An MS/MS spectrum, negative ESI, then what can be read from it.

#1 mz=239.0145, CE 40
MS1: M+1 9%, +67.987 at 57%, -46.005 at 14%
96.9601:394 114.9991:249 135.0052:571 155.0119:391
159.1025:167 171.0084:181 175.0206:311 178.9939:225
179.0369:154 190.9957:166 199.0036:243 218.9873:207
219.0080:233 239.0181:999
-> Mass differences fit HF to 219.0080. Eluted at 5.4 min.

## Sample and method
Organism or sample type: Triticum aestivum
Instrument: Thermo Q Exactive HF-X Orbitrap
Strain: Zhoumai 22
Extract: 80% methanol
Material: grain
Method: negative polarity, C18
Sample: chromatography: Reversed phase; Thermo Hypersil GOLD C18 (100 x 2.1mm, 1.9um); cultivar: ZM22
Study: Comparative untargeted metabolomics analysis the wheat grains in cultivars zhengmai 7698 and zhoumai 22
